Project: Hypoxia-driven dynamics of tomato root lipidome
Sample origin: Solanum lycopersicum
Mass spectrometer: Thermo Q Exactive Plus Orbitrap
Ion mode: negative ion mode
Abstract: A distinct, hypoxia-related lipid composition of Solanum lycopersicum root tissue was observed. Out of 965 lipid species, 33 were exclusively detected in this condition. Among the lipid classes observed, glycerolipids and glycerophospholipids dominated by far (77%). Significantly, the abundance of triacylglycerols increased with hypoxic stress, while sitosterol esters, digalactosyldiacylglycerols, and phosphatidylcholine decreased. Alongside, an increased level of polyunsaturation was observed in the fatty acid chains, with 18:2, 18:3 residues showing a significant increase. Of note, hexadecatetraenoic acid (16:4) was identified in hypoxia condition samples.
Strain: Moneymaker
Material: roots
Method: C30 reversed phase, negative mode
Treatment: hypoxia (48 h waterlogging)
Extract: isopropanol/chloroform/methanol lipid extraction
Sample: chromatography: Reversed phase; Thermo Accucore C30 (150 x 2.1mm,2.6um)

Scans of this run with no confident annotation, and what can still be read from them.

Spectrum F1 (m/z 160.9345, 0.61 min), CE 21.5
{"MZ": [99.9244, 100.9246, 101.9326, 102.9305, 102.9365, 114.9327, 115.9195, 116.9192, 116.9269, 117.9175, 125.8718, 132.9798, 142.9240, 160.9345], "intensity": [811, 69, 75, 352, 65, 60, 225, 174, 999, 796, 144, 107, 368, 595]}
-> Reads as inorganic or metal-containing ion. The spectrum may be mixed.

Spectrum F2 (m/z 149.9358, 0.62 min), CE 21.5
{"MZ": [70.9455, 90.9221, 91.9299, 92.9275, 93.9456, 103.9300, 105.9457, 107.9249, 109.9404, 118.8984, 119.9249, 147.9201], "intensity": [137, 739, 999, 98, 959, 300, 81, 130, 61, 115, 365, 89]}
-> Reads as inorganic or metal-containing ion.

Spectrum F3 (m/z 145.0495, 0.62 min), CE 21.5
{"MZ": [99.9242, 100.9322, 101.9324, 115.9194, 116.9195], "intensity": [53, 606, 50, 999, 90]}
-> Reads as inorganic or metal-containing ion. The spectrum may be mixed.

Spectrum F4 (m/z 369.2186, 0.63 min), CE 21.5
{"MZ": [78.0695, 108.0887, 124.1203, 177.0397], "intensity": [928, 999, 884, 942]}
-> Best ion formula, uncertain: C22H29N2O3-. A better scan would help confirm this. Some main peaks are unassigned, so the spectrum may be mixed.

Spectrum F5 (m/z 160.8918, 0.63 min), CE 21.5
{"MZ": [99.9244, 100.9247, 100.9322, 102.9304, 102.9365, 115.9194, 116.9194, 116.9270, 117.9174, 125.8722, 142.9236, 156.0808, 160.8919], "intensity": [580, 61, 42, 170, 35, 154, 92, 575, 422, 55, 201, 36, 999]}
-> Reads as inorganic or metal-containing ion. The spectrum may be mixed.

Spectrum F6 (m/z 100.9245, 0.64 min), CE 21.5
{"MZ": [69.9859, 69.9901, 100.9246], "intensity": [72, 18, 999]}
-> Reads as inorganic or metal-containing ion. A better scan would help confirm this. The spectrum may be mixed.

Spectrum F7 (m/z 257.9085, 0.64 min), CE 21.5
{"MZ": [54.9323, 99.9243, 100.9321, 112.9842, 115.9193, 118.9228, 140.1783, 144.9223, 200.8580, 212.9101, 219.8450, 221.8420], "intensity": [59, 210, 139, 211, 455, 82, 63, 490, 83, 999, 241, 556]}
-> Reads as inorganic or metal-containing ion.

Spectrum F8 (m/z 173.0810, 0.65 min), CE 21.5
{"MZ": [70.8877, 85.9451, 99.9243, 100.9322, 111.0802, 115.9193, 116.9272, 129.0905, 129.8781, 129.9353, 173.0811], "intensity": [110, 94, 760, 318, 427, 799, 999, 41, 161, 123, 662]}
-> Reads as inorganic or metal-containing ion.

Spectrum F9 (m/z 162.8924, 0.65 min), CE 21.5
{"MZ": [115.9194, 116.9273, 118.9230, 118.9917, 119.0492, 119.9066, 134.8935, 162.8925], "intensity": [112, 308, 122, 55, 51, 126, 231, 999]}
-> Reads as inorganic or metal-containing ion.

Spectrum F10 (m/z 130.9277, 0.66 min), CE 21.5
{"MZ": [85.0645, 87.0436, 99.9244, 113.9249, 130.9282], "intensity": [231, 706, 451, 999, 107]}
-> Reads as inorganic or metal-containing ion. The spectrum may be mixed.

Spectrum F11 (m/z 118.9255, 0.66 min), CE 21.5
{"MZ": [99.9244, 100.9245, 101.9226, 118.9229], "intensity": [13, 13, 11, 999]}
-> Reads as inorganic or metal-containing ion.

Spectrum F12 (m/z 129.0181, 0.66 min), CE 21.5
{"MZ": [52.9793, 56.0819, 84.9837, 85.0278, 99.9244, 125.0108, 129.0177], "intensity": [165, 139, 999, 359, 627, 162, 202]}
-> Reads as inorganic or metal-containing ion. A better scan would help confirm this. The spectrum may be mixed.

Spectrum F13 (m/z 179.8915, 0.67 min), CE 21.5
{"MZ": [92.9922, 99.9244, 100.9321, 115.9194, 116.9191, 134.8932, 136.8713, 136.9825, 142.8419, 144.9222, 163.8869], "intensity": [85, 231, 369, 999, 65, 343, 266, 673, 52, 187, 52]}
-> Reads as inorganic or metal-containing ion.

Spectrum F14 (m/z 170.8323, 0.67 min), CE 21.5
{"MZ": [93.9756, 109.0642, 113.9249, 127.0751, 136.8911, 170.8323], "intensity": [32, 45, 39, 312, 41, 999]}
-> Reads as inorganic or metal-containing ion. A better scan would help confirm this. The spectrum may be mixed.

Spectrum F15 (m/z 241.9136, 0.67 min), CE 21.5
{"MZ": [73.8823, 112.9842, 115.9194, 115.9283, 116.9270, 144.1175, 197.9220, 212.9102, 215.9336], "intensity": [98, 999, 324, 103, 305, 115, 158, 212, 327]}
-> Reads as inorganic or metal-containing ion.

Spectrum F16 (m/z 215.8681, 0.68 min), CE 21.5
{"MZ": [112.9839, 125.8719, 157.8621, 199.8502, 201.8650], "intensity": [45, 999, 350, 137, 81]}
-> Reads as inorganic or metal-containing ion.

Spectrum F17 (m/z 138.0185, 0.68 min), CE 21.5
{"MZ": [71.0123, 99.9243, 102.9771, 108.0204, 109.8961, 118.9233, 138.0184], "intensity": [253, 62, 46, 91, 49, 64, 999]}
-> Reads as inorganic or metal-containing ion. A better scan would help confirm this.

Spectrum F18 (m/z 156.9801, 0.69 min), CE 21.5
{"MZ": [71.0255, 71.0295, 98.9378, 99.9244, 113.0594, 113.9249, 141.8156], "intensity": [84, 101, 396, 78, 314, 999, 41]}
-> Reads as inorganic or metal-containing ion. The spectrum may be mixed.

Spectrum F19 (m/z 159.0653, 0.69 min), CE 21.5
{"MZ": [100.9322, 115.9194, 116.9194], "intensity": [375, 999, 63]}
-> Reads as inorganic or metal-containing ion. The spectrum may be mixed.

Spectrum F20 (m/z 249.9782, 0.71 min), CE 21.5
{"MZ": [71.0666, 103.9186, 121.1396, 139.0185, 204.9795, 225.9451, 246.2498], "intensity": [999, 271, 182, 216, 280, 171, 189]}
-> Reads as inorganic or metal-containing ion. A better scan would help confirm this.

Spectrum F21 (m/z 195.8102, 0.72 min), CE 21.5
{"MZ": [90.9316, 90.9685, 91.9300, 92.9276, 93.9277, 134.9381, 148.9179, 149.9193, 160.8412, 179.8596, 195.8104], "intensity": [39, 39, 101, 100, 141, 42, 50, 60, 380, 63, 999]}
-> Reads as inorganic or metal-containing ion.

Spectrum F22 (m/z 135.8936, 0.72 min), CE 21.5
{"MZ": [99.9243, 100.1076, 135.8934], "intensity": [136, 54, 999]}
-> Reads as inorganic or metal-containing ion. A better scan would help confirm this.
